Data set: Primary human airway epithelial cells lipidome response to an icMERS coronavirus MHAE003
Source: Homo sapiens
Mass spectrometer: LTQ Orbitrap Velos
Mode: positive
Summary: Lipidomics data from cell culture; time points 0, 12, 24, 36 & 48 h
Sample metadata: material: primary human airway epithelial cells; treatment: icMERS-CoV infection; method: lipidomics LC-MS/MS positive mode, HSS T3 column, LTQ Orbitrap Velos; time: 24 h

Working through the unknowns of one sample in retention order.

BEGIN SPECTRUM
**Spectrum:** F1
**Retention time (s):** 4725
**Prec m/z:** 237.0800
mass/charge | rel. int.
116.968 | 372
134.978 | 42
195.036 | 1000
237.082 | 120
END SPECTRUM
Probably not a sample metabolite as such: calcium adduct ion, CaC8H21O3S+. (p = 0.93)

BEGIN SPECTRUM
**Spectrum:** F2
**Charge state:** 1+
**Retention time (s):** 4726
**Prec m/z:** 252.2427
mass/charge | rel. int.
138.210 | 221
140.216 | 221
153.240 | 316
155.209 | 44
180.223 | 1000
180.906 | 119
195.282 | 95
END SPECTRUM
Composition C15H30N3+; not identified further. A better scan would help confirm this. Some main peaks are unassigned, so the spectrum may be mixed.

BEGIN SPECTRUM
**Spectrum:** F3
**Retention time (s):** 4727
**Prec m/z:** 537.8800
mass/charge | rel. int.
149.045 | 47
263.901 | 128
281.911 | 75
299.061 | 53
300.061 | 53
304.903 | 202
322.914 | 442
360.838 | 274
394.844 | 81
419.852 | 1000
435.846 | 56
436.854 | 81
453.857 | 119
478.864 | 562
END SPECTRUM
Likely inorganic or metal-containing ion. (p = 0.80)
